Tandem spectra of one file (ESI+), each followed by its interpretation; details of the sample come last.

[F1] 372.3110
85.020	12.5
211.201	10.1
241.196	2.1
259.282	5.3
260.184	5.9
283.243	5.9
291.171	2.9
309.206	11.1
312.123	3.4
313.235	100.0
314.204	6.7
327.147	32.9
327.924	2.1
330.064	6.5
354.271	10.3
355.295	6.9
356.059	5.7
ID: Tentative composition C21H42NO4+. It comes off at 13.2 min.

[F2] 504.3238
319.110	6.0 "C17H20O4P+ (loss of C12H27N)"
375.172	100.0 "C21H28O4P+ (loss of C8H19N)"
431.235	67.1 "C25H36O4P+ (loss of C4H11N)"
487.298	15.1 "C29H44O4P+ (loss of NH3)"
ID: Tentative composition C29H47NO4P+. (p = 0.59). It comes off at 13.6 min.
Candidates for C29H43O4P [M+NH4]+, with the chance of each: CC(C)(C)c1cc2c(c(C(C)(C)C)c1)OP(=O)(O)Oc1c(cc(C(C)(C)C)cc1C(C)(C)C)C2 (0.29); none of these (0.71)

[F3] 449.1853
97.005	8.6 "CH6O3P+"
117.010	100.0
147.021	50.1 "C5H8O3P+"
149.036	12.0 "C5H10O3P+"
159.021	5.5 "C6H8O3P+"
165.031	29.2 "C5H10O4P+"
179.047	12.7 "C6H12O4P+"
197.057	4.5
210.992	5.0 "C5H9O5P2+"
211.052	4.3 "C10H12O3P+"
213.008	15.3 "C5H11O5P2+"
215.083	5.6 "C10H16O3P+"
243.018	75.3 "C6H13O6P2+"
353.188	6.3 "C19H30O4P+ (loss of CH5O3P)"
361.097	13.2 "C15H23O6P2+ (loss of C5H12O)"
387.148	4.3 "C18H29O5P2+ (loss of C2H6O2)"
417.159	14.5 "C19H31O6P2+ (loss of CH4O)"
449.185	4.8 "precursor"
ID: Tentative composition C20H35O7P2+. (p = 0.58). It comes off at 13.5 min.

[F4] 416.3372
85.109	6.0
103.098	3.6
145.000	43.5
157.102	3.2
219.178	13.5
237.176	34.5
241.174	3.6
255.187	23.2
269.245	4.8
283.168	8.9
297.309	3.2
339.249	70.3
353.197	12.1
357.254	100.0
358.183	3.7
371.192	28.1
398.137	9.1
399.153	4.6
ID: Tentative composition C23H46NO5+. A better scan would help confirm this. It comes off at 13.1 min.

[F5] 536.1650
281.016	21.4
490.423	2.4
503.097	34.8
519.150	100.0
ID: Likely siloxane background ion. A better scan would help confirm this. (p = 0.93). It comes off at 13.6 min.

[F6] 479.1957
117.010	62.7
127.016	57.7 "C2H8O4P+"
147.021	46.4 "C5H8O3P+"
159.021	4.3 "C6H8O3P+"
165.031	11.0 "C5H10O4P+"
179.047	32.9 "C6H12O4P+"
188.971	3.8
195.042	11.1 "C6H12O5P+"
206.982	6.2 "C2H9O7P2+"
209.057	22.1 "C7H14O5P+"
211.052	9.5 "C10H12O3P+"
227.068	12.5
243.018	28.9 "C6H13O6P2+"
273.029	100.0 "C7H15O7P2+"
323.177	11.3 "C18H28O3P+ (loss of C3H9O5P)"
338.277	5.4
353.188	19.9 "C19H30O4P+ (loss of C2H7O4P)"
479.195	17.1 "precursor"
ID: Likely formula C21H36O8P2 ([M+H]+, ion C21H37O8P2+). (p = 0.81). It comes off at 14.5 min.
Candidates for C21H36O8P2 [M+H]+, with the chance of each: COP(=O)(OC)OCC1(CO)COP(Oc2ccc(C(C)(C)C)cc2C(C)(C)C)OC1 (in silico) (0.13); none of these (0.87)

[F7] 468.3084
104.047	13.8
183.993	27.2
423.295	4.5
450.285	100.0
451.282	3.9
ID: Ion formula C22H47NO7P+; adduct and structure open. A better scan would help confirm this. Much of the strong signal is not assigned to this ion. It comes off at 12.9 min.

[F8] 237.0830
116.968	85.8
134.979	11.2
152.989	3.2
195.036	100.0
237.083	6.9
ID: Likely calcium adduct ion: CaC8H21O3S+. (p = 0.93). It comes off at 12.2 min.

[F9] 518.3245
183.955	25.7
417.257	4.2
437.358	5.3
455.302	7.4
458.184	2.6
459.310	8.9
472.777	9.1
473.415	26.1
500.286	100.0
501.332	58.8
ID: Ion formula C26H49NO7P+; adduct and structure open. A better scan would help confirm this. It comes off at 13.3 min.

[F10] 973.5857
263.171	3.9
319.168	8.3
375.209	58.3
431.223	45.9 "C28H31O4+"
487.316	100.0
886.713	2.2
917.475	2.8
ID: Tentative composition C58H87O8P2+. Another ion of the same compound would help confirm this. (p = 0.53). It comes off at 12.7 min.

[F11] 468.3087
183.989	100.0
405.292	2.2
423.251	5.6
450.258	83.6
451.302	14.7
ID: Tentative composition C22H47NO7P+. A better scan would help confirm this. It comes off at 11.9 min.

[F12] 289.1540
106.086	11.2
107.090	2.4
120.966	5.2
177.029	42.7 "C4H11NaO4P+ (loss of C8H16)"
227.201	7.3
228.204	3.3
233.091	100.0 "C8H19NaO4P+ (loss of C4H8)"
289.154	99.1 "precursor"
ID: Likely formula C12H27O4P ([M+Na]+, ion C12H27NaO4P+). Likely class: Organic phosphoric acids and derivatives. (p = 0.90). It comes off at 12.1 min.
Candidates for C12H27O4P [M+Na]+, with the chance of each: Triisobutyl phosphate, CC(C)COP(=O)(OCC(C)C)OCC(C)C (0.26); Tributyl phosphate, CCCCOP(=O)(OCCCC)OCCCC (0.25); none of these (0.49)

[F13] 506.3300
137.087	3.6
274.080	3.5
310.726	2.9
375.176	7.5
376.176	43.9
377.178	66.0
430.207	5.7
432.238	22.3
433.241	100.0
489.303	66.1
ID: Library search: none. Formula: undetermined. Mass differences fit NH3 to 489.303. It comes off at 13.9 min.

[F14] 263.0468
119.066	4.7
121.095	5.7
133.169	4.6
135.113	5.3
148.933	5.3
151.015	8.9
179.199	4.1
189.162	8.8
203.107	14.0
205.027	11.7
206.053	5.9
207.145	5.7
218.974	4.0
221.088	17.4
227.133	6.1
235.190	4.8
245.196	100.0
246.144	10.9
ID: Tentative composition C13H12O4P+. A better scan would help confirm this. Much of the strong signal is not assigned to this ion. It comes off at 11.7 min.

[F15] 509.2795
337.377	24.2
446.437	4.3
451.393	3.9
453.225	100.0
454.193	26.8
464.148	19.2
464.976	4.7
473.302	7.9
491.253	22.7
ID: Tentative composition C29H43NaO4P+. Another ion of the same compound would help confirm this. It comes off at 11.7 min.

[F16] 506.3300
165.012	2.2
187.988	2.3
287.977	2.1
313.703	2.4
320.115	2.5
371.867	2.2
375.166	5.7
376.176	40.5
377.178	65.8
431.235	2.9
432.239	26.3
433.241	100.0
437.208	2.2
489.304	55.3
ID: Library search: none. Tentative formulas, best first: C29H48NO4S+ (49% of fragment height). Mass differences fit NH3 to 489.304. It comes off at 12.9 min.

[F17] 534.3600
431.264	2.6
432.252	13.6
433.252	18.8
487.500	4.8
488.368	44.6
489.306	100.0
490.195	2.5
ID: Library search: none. Tentative formulas, best first: C31H52NO4S+ (61% of fragment height). It comes off at 13.8 min.

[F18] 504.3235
319.109	5.6 "C17H20O4P+ (loss of C12H27N)"
375.172	100.0 "C21H28O4P+ (loss of C8H19N)"
431.235	61.4 "C25H36O4P+ (loss of C4H11N)"
487.297	16.0 "C29H44O4P+ (loss of NH3)"
ID: Tentative composition C29H47NO4P+. (p = 0.59). It comes off at 12.5 min.
Candidates for C29H43O4P [M+NH4]+, with the chance of each: CC(C)(C)c1cc2c(c(C(C)(C)C)c1)OP(=O)(O)Oc1c(cc(C(C)(C)C)cc1C(C)(C)C)C2 (0.39); none of these (0.61)

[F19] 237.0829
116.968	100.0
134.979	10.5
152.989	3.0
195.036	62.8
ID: Likely calcium adduct ion: CaC8H21O3S+. (p = 0.93). It comes off at 14.3 min.

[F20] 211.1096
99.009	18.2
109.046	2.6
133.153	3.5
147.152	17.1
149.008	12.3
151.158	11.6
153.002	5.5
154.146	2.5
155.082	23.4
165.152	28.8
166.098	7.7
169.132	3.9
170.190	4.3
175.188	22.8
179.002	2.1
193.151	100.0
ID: Tentative composition C8H20O4P+. A better scan would help confirm this. Much of the strong signal is not assigned to this ion. It comes off at 12.0 min.

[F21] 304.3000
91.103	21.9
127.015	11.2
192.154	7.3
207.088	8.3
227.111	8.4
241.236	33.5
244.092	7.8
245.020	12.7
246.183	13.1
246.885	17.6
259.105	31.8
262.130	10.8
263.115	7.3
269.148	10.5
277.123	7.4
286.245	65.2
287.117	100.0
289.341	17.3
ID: Tentative composition C21H38N+. A better scan would help confirm this. Much of the strong signal is not assigned to this ion. It comes off at 13.1 min.

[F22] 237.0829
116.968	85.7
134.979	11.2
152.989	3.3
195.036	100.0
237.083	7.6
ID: Likely calcium adduct ion: CaC8H21O3S+. (p = 0.93). It comes off at 13.2 min.

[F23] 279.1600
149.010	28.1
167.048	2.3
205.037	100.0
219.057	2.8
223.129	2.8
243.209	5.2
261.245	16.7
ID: Ion formula C16H23O4+; adduct and structure open. A better scan would help confirm this. Much of the strong signal is not assigned to this ion. It comes off at 12.3 min.

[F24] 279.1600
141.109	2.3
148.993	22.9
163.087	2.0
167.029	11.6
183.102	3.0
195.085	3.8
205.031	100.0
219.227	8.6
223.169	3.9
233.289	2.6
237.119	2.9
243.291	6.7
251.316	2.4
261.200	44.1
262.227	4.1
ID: Ion formula C16H23O4+; adduct and structure open. A better scan would help confirm this. Much of the strong signal is not assigned to this ion. It comes off at 13.5 min.

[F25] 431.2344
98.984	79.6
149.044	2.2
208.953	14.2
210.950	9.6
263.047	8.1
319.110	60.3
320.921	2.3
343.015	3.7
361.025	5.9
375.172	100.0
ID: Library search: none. Tentative formulas, best first: C25H36O4P+ (57% of fragment height). Mass differences fit C4H8 to 375.172. It comes off at 13.7 min.

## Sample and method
Species: Mus musculus
Acquired on: LTQ Orbitrap Velos
Preparation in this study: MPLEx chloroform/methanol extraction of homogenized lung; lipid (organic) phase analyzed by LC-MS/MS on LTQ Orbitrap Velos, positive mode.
This injection: material: lung; method: lipidomics LC-MS/MS positive mode, LTQ Orbitrap Velos; treatment: mock infection (PBS); time: 4 days
Dataset: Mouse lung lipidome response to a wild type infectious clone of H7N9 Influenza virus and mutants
